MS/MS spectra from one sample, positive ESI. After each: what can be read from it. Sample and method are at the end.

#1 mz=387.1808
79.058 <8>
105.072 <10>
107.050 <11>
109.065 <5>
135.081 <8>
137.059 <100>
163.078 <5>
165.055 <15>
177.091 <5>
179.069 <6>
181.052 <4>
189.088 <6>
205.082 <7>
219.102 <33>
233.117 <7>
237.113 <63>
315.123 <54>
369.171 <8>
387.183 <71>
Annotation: Likely formula C22H26O6 ([M+H]+, ion C22H27O6+). (p = 0.85). RT 305 s.
Fragment ions: m/z 107.050 C7H7O+; m/z 109.065 C7H9O+; m/z 135.081 C9H11O+; m/z 137.059 C8H9O2+; m/z 165.055 C9H9O3+; m/z 177.091 C11H13O2+; m/z 179.069 C10H11O3+; m/z 219.102 C13H15O3+; m/z 233.117 C14H17O3+; m/z 237.113 C13H17O4+; m/z 315.123 C18H19O5+; m/z 369.171 C22H25O5+; m/z 387.183 C22H27O6+ precursor

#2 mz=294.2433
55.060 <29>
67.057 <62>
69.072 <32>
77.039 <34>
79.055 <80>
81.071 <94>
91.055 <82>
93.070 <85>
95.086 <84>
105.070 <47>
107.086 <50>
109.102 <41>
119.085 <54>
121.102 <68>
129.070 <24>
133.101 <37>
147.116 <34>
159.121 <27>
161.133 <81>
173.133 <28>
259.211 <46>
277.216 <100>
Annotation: Losses from the precursor: NH3 to 277.216. Tentative formulas, best first: C18H32NO2+, score 0.88. Under C18H32NO2+: fragment formulas: 277.216 C18H29O2+, 161.133 C12H17+, 133.101 C10H13+, 129.070 C10H9+, 121.102 C9H13+, 119.085 C9H11+, 109.102 C8H13+, 107.086 C8H11+, 105.070 C8H9+, 95.086 C7H11+, 93.070 C7H9+, 91.055 C7H7+, 81.071 C6H9+, 79.055 C6H7+, 77.039 C6H5+. RT 306 s.

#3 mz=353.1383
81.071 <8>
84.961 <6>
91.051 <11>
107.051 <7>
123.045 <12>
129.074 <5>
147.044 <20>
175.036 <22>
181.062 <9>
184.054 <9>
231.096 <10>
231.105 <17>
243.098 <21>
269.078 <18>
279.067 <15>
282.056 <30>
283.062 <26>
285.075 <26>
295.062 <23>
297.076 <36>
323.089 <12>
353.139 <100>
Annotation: Likely formula C21H20O5 ([M+H]+, ion C21H21O5+). RT 307 s.

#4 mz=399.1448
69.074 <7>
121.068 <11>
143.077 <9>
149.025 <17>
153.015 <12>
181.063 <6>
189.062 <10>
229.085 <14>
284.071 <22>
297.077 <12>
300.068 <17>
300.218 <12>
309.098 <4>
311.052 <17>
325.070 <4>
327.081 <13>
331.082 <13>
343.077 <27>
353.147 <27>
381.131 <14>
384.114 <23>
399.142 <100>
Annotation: Best ion formula, uncertain: C22H23O7+. This scan alone may not settle the call. RT 308 s.

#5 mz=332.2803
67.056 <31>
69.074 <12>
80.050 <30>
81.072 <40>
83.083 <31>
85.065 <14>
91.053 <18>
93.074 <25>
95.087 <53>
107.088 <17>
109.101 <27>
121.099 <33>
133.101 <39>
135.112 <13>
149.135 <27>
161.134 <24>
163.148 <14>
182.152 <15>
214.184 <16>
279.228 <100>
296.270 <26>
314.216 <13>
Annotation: Best ion formula, uncertain: C18H38NO4+. RT 310 s.

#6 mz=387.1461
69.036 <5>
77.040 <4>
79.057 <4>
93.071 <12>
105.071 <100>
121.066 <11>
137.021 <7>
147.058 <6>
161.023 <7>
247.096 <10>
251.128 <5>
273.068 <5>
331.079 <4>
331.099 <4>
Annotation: Small ions: 105.071 C8H9+, 93.071 C7H9+. RT 311 s.

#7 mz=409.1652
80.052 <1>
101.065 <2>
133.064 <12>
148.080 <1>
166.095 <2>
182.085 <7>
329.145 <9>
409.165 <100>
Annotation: The ion is C22H26NaO6+. Another ion of the same compound would help confirm this. RT 311 s.

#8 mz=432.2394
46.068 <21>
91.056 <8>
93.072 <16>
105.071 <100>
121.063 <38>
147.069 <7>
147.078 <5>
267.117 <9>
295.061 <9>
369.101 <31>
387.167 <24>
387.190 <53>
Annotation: The ion is C24H34NO6+. This scan alone may not settle the call. RT 311 s.

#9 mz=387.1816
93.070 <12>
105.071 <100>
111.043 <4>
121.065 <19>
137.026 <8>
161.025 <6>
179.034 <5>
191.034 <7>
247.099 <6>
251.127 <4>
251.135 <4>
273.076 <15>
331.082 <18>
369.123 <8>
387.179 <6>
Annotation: Best ion formula, uncertain: C22H27O6+. (p = 0.58). RT 311 s.
Fragment ions: m/z 93.070 C7H9+; m/z 105.071 C8H9+; m/z 111.043 C6H7O2+; m/z 121.065 C8H9O+; m/z 161.025 C9H5O3+; m/z 179.034 C9H7O4+; m/z 191.034 C10H7O4+; m/z 247.099 C14H15O4+; m/z 251.127 C14H19O4+; m/z 273.076 C15H13O5+; m/z 387.179 C22H27O6+ precursor
Structure candidates for C22H26O6 [M+H]+, most likely first: Cc1ccc(C2OC3COC(c4ccc(C)cc4)OC3C(C(O)CO)O2)cc1, p=0.38; something else, p=0.62

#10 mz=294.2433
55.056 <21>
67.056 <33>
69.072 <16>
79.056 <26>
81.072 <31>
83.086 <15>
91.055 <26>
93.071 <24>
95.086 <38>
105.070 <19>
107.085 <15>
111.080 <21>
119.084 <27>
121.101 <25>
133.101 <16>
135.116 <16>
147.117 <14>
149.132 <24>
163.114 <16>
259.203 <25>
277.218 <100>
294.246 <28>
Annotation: Best ion formula, uncertain: C18H32NO2+. (p = 0.89). RT 313 s.
Fragment ions: m/z 83.086 C6H11+; m/z 91.055 C7H7+; m/z 93.071 C7H9+; m/z 95.086 C7H11+; m/z 105.070 C8H9+; m/z 107.085 C8H11+; m/z 111.080 C7H11O+; m/z 119.084 C9H11+; m/z 121.101 C9H13+; m/z 133.101 C10H13+; m/z 135.116 C10H15+; m/z 147.117 C11H15+; m/z 149.132 C11H17+; m/z 163.114 C11H15O+; m/z 277.218 C18H29O2+; m/z 294.246 C18H32NO2+ precursor

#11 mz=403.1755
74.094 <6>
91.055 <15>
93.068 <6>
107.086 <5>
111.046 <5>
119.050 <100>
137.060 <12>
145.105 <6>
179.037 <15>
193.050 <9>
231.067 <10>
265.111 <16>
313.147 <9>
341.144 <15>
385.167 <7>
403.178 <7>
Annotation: Likely formula C22H26O7 ([M+H]+, ion C22H27O7+). This scan alone may not settle the call. (p = 0.85). RT 315 s.
Fragment ions: m/z 91.055 C7H7+; m/z 107.086 C8H11+; m/z 111.046 C6H7O2+; m/z 119.050 C8H7O+; m/z 137.060 C8H9O2+; m/z 193.050 C10H9O4+; m/z 231.067 C13H11O4+; m/z 313.147 C19H21O4+; m/z 385.167 C22H25O6+; m/z 403.178 C22H27O7+ precursor
Structure candidates for C22H26O7 [M+H]+, most likely first: Cc1ccc(C2OC3COC(c4ccc(CO)cc4)OC3C(C(O)CO)O2)cc1 (in silico), p=0.05; Cc1ccc(C2OCC3OC(c4ccc(CO)cc4)OC(C(O)CO)C3O2)cc1 (in silico), p=0.03; Cc1ccc(C(=O)OCC(O)C(O)C(O)C2COC(c3ccc(C)cc3)O2)cc1 (in silico), p=0.03; something else, p=0.89

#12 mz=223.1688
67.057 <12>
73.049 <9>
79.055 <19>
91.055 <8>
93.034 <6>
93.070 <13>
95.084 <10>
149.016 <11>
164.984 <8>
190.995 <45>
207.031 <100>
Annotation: Best ion formula, uncertain: C14H23O2+. Much of the strong signal is not assigned to this ion. RT 316 s.

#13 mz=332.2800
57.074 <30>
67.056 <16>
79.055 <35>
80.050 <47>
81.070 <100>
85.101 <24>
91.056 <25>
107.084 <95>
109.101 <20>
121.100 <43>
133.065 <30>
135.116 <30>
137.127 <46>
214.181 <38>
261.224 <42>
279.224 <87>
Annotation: Best ion formula, uncertain: C18H38NO4+. This scan alone may not settle the call. (p = 0.82). RT 316 s.
Fragment ions: m/z 67.056 C5H7+; m/z 79.055 C6H7+; m/z 81.070 C6H9+; m/z 85.101 C6H13+; m/z 109.101 C8H13+; m/z 121.100 C9H13+; m/z 133.065 C9H9O+; m/z 135.116 C10H15+; m/z 214.181 C12H24NO2+; m/z 261.224 C18H29O+

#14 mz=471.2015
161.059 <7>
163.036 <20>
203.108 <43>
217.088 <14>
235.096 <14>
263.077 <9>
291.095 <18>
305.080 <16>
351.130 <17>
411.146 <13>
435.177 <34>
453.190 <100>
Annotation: Losses from the precursor: H2O to 453.190. Tentative formulas, best first: C25H26F3N4O2+, score 0.21. RT 316 s.

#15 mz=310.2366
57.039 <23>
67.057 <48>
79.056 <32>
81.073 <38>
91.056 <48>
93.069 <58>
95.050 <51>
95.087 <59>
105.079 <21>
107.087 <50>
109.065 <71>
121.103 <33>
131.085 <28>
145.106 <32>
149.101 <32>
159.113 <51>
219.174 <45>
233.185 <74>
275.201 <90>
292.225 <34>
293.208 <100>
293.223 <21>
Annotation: Best ion formula, uncertain: C18H32NO3+. RT 317 s.

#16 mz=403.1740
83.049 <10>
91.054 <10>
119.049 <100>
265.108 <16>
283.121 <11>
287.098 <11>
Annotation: Likely formula C22H26O7 ([M+H]+, ion C22H27O7+). (p = 0.88). RT 317 s.
Fragment ions: m/z 83.049 C5H7O+; m/z 91.054 C7H7+; m/z 119.049 C8H7O+; m/z 265.108 C14H17O5+; m/z 283.121 C14H19O6+

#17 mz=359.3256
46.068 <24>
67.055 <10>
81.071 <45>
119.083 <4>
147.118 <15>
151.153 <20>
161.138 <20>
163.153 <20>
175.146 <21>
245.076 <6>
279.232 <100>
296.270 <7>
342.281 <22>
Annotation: Small ions: 147.118 C11H15+, 81.071 C6H9+, 67.055 C5H7+. RT 318 s.

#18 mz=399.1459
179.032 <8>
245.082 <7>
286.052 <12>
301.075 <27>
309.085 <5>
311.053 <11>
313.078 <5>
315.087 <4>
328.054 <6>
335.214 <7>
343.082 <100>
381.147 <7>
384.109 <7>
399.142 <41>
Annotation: Best ion formula, uncertain: C22H23O7+. This scan alone may not settle the call. (p = 0.81). RT 319 s.
Fragment ions: m/z 245.082 C14H13O4+; m/z 311.053 C17H11O6+; m/z 315.087 C17H15O6+; m/z 343.082 C18H15O7+; m/z 399.142 C22H23O7+ precursor

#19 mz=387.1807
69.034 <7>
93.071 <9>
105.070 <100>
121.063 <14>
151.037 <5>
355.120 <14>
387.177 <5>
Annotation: Likely formula C22H26O6 ([M+H]+, ion C22H27O6+). (p = 0.89). RT 322 s.
Fragment ions: m/z 69.034 C4H5O+; m/z 93.071 C7H9+; m/z 105.070 C8H9+; m/z 121.063 C8H9O+; m/z 387.177 C22H27O6+ precursor
Structure candidates for C22H26O6 [M+H]+, most likely first: Cc1ccc(C2OC3COC(c4ccc(C)cc4)OC3C(C(O)CO)O2)cc1, p=0.51; Cc1ccc(C2OCC(C3OC(c4ccc(C)cc4)OC3C(O)CO)O2)cc1, p=0.05; Cc1ccc(C2OCC(C(O)C(O)C3COC(c4ccc(C)cc4)O3)O2)cc1, p=0.04; something else, p=0.40

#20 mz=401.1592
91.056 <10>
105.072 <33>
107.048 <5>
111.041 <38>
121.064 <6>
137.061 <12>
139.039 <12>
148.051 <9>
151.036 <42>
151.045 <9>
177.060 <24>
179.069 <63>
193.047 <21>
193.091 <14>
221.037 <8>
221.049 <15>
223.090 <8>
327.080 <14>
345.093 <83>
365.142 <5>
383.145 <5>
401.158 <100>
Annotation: The ion is C22H25O7+. Another ion of the same compound would help confirm this. Much of the strong signal is not assigned to this ion. RT 322 s.

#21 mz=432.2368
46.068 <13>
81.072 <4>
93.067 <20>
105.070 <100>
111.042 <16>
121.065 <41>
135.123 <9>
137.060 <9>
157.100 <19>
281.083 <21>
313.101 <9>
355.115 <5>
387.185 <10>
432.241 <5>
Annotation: Likely formula C24H30O6 ([M+NH4]+, ion C24H34NO6+). This scan alone may not settle the call. (p = 0.89). RT 322 s.
Fragment ions: m/z 105.070 C8H9+; m/z 121.065 C8H9O+; m/z 137.060 C8H9O2+; m/z 432.241 C24H34NO6+ precursor

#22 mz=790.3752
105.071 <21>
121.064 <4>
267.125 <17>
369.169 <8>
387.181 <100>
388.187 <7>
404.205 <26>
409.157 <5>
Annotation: Likely formula C22H26O6 ([2M+NH4]+, ion C44H56NO12+). Another ion of the same compound would help confirm this. (p = 0.75). RT 324 s.
Fragment ions: m/z 105.071 C8H9+; m/z 121.064 C8H9O+; m/z 267.125 C14H19O5+; m/z 369.169 C22H25O5+; m/z 387.181 C22H27O6+; m/z 409.157 C31H21O+

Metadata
Source given for the study: unidentified soil organisms
Acquired on: TripleTOF 5600
Method: positive mode, TripleTOF 5600
Material: soil
Project: Nitrogen deposition soil samples
Accession: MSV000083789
